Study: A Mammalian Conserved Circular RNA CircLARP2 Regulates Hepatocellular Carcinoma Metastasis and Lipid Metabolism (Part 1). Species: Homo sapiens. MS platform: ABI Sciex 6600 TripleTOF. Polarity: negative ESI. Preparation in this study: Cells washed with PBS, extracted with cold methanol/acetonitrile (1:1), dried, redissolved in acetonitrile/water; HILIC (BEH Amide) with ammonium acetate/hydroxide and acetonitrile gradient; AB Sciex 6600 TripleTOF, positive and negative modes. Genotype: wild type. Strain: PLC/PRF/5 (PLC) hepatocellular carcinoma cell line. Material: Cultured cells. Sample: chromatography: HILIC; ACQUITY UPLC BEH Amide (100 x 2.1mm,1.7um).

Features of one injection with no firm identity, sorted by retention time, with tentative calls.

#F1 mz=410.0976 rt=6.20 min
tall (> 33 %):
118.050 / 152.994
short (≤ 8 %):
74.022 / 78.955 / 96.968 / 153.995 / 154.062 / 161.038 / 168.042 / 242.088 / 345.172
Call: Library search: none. Formula: undetermined. Small ions: 118.050 C4H8NO3-.

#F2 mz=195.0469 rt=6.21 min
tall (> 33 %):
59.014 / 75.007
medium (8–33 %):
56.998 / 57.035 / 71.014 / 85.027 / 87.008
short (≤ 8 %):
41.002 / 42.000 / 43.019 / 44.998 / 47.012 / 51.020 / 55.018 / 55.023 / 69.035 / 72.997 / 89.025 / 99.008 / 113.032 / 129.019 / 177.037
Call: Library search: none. Formula: undetermined. Small ions: 89.025 C3H5O3-, 71.014 C3H3O2-, 59.014 C2H3O2-, 57.035 C3H5O-, 56.998 C2HO2-.

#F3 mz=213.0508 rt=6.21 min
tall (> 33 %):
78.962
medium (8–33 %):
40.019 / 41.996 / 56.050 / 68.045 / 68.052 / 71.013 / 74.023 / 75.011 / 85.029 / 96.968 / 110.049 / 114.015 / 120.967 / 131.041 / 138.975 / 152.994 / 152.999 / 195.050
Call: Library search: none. Formula: undetermined. Small ions: 71.013 C3H3O2-, 56.050 C3H6N-, 40.019 C2H2N-.

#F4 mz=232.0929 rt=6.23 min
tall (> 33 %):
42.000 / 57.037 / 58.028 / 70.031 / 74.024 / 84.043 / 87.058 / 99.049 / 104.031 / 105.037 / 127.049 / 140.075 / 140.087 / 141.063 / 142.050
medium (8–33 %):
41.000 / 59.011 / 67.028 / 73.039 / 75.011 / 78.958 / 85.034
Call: Best ion formula, uncertain: C8H14N3O5-.

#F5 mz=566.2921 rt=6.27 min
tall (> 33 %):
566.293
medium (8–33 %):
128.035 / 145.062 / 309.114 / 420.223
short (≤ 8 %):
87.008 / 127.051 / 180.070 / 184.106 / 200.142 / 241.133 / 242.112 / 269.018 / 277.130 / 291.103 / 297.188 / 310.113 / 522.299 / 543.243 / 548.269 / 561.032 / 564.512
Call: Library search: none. Formula: undetermined. Losses from the precursor: CO2 to 522.299. Small ions: 87.008 C3H3O3-.

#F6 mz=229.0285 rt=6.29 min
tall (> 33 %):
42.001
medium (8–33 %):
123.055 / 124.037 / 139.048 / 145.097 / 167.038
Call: Ion formula C8H9N2O4S-; adduct and structure open. This ion alone may not settle the call. Some main peaks are unassigned, so the spectrum may be mixed.

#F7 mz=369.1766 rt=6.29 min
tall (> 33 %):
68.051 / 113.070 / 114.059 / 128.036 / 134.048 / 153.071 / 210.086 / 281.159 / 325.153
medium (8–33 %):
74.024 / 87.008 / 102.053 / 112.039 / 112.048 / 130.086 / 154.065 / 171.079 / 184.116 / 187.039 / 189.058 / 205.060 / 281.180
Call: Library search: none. Formula: undetermined. Small ions: 87.008 C3H3O3-, 74.024 C2H4NO2-, 68.051 C4H6N-.

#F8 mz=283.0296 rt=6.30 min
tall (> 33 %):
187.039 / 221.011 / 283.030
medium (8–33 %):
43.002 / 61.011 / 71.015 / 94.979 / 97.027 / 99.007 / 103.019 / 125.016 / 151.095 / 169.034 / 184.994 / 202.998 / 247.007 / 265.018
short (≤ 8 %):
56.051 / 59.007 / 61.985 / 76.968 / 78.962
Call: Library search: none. Formula: undetermined. Losses from the precursor: H2O to 265.018, 2 H2O to 247.007.

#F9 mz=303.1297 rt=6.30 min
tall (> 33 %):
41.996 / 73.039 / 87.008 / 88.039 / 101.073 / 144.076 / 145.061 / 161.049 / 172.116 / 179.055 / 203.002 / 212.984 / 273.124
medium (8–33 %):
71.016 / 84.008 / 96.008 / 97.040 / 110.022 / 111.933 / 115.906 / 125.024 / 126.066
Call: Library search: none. Formula: undetermined. Small ions: 144.076 C5H10N3O2-, 101.073 C4H9N2O-, 87.008 C3H3O3-, 84.008 C3H2NO2-. The spectrum may be mixed.

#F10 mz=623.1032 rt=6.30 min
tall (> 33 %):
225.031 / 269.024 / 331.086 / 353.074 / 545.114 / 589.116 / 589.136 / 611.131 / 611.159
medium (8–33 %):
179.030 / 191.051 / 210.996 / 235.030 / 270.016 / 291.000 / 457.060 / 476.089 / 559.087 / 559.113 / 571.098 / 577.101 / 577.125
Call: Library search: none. Formula: undetermined. Losses from the precursor: H2S to 589.116, CH2O2 + H2O to 559.087.

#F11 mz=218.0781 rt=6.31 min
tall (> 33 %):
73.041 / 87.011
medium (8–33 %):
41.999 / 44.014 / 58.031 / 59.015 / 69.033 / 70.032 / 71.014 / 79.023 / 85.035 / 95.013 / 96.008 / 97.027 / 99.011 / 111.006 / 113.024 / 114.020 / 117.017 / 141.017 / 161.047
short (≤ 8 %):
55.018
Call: Best ion formula, uncertain: C7H12N3O5-. A better scan would help confirm this. Confidence 0.72.
Peak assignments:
- 41.999: CNO-
- 44.014: CH2NO-
- 59.015: C2H3O2-
- 71.014: C3H3O2-
- 73.041: C2H5N2O-
- 95.013: C5H3O2-
- 96.008: C4H2NO2-
- 97.027: C3H3N3O-•
- 113.024: C5H5O3-
- 114.020: C4H4NO3-
Possible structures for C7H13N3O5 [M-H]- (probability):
- Ser-Asn, NC(=O)CC(NC(=O)C(N)CO)C(=O)O, p=0.29
- Ser-Gly-Gly, NC(CO)C(=O)NCC(=O)NCC(=O)O, p=0.03
- not listed, p=0.68

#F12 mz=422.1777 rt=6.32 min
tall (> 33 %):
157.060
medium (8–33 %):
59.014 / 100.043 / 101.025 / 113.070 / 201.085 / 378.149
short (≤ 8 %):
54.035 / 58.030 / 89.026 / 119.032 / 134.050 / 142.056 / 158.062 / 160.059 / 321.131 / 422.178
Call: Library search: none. Formula: undetermined. Small ions: 101.025 C4H5O3-, 59.014 C2H3O2-.

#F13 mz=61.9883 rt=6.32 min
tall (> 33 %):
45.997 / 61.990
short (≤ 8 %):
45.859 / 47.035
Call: Best ion formula, uncertain: NO3-. Possibly formed in the source. Some main peaks are unassigned, so the spectrum may be mixed.

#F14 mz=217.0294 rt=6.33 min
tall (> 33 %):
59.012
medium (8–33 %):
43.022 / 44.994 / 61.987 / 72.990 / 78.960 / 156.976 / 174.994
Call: Best ion formula, uncertain: C5H12O7P-. The selected precursor is its M+2 isotope peak.

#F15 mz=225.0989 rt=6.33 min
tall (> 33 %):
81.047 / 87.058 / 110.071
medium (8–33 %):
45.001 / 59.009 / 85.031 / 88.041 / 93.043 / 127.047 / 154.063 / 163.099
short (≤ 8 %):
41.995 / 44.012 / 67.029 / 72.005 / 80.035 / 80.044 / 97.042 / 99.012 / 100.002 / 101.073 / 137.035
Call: [M-H]- of C9H14N4O3; a weak lead is Carnosine, NCCC(=O)NC(Cc1cnc[nH]1)C(=O)O or something close to it. A better scan would help confirm this. Confidence 0.69.
Peak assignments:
- 67.029: C3H3N2-
- 80.035: CH6NO3-
- 81.047: C4H5N2-
- 88.041: C3H6NO2-
- 101.073: C4H9N2O-
- 137.035: C6H5N2O2- (C3H8N2O lost)
- 163.099: C8H11N4- (CH2O3 lost)
Possible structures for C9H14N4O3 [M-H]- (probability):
- Alanylhistidine, CC(N)C(=O)NC(Cc1cnc[nH]1)C(=O)O, p=0.28
- Carnosine, NCCC(=O)NC(Cc1cnc[nH]1)C(=O)O, p=0.24
- CNCC(=O)NC(Cc1cnc[nH]1)C(=O)O, p=0.12
- 2-(ethylcarbamoylamino)-3-(1H-imidazol-5-yl)propanoic acid, CCNC(=O)NC(Cc1cnc[nH]1)C(=O)O, p=0.03
- not listed, p=0.33

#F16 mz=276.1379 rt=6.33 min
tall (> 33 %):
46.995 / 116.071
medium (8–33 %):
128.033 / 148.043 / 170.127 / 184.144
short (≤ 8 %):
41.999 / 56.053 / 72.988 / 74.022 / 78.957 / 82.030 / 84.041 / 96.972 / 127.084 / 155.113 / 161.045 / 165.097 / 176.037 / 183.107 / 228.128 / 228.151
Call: Best ion formula, uncertain: C11H20N3O5-. The selected precursor is its M+2 isotope peak. Confidence 0.59.

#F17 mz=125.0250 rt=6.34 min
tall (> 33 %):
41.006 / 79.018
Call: Ion formula C6H5O3-; adduct and structure open. A better scan would help confirm this. Confidence 0.98.
Peak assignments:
- 79.018: C5H3O- (CH2O2 lost)

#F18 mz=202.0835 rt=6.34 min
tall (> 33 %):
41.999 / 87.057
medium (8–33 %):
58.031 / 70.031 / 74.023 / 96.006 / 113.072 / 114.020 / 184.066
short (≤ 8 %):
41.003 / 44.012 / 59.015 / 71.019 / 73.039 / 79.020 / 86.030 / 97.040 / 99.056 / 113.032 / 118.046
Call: Likely formula C7H13N3O4 ([M-H]-, ion C7H12N3O4-). Class: Carboxylic acids and derivatives. Confidence 0.86.
Peak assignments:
- 41.999: CNO-
- 59.015: C2H3O2-
- 70.031: C3H4NO-
- 87.057: C3H7N2O-
- 113.072: C5H9N2O- (C2H3NO3 lost)
- 114.020: C4H4NO3- (C3H8N2O lost)
Possible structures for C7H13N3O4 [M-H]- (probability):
- ala-asn, CC(N)C(=O)NC(CC(N)=O)C(=O)O, p=0.44
- Ala-Gly-Gly, CC(N)C(=O)NCC(=O)NCC(=O)O, p=0.07
- 4-amino-2-(3-aminopropanoylamino)-4-oxobutanoic acid, NCCC(=O)NC(CC(N)=O)C(=O)O, p=0.04
- not listed, p=0.45

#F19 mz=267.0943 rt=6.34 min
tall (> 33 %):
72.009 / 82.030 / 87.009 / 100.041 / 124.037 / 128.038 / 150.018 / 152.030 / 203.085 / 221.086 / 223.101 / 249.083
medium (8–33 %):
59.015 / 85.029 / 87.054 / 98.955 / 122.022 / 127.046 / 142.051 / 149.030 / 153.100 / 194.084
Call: Best ion formula, uncertain: C10H16N2NaO5-. Class: Carboxylic acids and derivatives. This ion alone may not settle the call. Confidence 0.88.
Peak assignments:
- 59.015: C2H3O2-
- 72.009: C2H2NO2-
- 82.030: C4H4NO-
- 85.029: C4H5O2-
- 87.009: C3H3O3-
- 100.041: C4H6NO2-
- 122.022: C4H5NNaO2-
- 124.037: C4H7NNaO2-
- 142.051: C6H8NO3-
- 150.018: C5H5NNaO3-
- 153.100: C6H14N2NaO-
- 194.084: C10H12NO3- (H4NNaO2 lost)

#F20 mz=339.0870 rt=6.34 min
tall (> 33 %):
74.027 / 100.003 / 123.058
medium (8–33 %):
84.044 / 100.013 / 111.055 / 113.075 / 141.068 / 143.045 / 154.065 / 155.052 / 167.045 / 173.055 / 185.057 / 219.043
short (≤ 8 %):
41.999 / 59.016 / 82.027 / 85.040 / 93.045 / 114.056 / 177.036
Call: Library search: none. Formula: undetermined. Small ions: 173.055 C6H9N2O4-, 114.056 C5H8NO2-, 100.003 C3H2NO3-, 93.045 C5H5N2-, 85.040 C3H5N2O-.

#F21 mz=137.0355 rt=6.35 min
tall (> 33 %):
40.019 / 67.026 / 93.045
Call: Ion formula C6H5N2O2-; adduct and structure open. Possibly formed in the source. Confidence 1.00.
Peak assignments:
- 40.019: C2H2N- (C4H3NO2 lost)
- 93.045: C5H5N2- (CO2 lost)

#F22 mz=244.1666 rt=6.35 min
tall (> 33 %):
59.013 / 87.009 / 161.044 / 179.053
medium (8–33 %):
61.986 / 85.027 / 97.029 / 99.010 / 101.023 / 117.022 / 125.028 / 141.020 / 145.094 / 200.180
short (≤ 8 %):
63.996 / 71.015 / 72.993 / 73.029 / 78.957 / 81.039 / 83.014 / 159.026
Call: Best ion formula, uncertain: C11H22N3O3-. Confidence 0.51.
Peak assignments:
- 73.029: C3H5O2-
- 83.014: C4H3O2-
- 87.009: C3H3O3-
- 97.029: C5H5O2-
- 99.010: C4H3O3-
